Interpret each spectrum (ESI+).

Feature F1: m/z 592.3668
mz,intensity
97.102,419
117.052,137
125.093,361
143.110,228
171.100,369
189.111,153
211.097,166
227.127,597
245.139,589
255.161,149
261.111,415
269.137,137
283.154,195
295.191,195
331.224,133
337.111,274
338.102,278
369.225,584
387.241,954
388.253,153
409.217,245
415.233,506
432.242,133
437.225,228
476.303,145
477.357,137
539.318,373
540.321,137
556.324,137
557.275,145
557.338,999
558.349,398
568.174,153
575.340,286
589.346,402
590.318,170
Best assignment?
Composition C29H54NO11+; not identified further. A better scan would help confirm this. It comes off at 5.0 min.

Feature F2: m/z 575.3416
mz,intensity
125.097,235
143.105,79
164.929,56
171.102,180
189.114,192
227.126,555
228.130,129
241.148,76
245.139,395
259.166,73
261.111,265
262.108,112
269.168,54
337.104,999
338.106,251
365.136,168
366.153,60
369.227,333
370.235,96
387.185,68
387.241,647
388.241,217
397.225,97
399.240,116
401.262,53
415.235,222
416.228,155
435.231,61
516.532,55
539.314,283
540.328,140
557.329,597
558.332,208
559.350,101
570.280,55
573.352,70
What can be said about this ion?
Tentative composition C29H51O11+. A better scan would help confirm this. It comes off at 5.0 min.

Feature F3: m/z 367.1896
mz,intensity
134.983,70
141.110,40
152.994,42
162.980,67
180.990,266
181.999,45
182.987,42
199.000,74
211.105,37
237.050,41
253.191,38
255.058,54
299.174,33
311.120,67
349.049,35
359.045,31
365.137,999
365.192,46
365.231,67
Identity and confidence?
Tentative composition C16H32O7P+. A better scan would help confirm this. Some main peaks are unassigned, so the spectrum may be mixed. It comes off at 5.0 min.

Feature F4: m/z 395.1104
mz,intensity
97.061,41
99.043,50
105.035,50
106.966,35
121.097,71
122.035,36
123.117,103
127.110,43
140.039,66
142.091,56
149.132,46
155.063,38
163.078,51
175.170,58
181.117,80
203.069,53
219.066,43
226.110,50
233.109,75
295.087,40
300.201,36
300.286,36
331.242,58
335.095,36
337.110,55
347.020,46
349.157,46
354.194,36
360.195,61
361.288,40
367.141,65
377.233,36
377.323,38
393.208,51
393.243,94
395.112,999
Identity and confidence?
Tentative composition C20H20NaO7+. A better scan would help confirm this. It comes off at 5.1 min.

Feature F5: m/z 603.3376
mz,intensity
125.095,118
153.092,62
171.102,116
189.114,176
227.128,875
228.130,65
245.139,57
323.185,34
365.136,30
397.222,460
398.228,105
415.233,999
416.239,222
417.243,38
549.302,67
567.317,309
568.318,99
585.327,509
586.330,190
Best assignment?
Tentative composition C30H51O12+. It comes off at 5.1 min.
Annotated peaks: 125.095 C8H13O+; 171.102 C9H15O3+; 227.128 C12H19O4+; 245.139 C12H21O5+; 397.222 C21H33O7+; 398.228 C21H34O7+•; 415.233 C21H35O8+; 549.302 C30H45O9+ loss of 3 H2O; 567.317 C30H47O10+ loss of 2 H2O; 585.327 C30H49O11+ loss of H2O

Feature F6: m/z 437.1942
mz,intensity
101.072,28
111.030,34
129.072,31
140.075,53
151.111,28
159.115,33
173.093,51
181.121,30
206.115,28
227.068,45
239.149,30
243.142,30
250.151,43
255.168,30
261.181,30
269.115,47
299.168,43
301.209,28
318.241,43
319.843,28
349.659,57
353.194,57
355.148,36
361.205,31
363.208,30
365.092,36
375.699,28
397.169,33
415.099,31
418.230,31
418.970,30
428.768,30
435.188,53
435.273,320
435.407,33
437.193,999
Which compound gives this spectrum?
Tentative composition C24H30NaO6+. A better scan would help confirm this. It comes off at 5.1 min.

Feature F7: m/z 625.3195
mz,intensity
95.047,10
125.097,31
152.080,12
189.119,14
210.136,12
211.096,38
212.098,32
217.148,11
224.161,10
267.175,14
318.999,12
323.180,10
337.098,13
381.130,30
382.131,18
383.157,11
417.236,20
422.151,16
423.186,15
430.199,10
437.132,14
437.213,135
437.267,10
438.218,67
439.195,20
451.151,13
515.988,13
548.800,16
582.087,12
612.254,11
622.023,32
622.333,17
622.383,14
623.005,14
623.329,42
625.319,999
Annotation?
Tentative composition C30H50NaO12+. A better scan would help confirm this. It comes off at 5.1 min.

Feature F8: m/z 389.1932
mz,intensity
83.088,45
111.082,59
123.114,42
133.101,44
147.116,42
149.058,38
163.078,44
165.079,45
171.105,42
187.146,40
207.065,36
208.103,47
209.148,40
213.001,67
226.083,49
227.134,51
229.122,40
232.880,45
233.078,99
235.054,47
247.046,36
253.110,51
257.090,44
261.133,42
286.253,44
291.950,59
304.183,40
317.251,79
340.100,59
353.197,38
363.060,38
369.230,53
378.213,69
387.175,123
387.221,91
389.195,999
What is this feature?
Tentative composition C20H30NaO6+. It comes off at 5.1 min.

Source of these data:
Source: Homo sapiens
Acquired on: maXis
Study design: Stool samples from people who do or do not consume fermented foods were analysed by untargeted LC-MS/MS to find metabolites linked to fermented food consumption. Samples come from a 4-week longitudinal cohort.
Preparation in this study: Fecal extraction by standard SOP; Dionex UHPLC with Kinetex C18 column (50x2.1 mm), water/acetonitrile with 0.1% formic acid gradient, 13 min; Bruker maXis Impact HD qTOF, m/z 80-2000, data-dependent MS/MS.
Material: feces
Dataset: Danone fermentation study
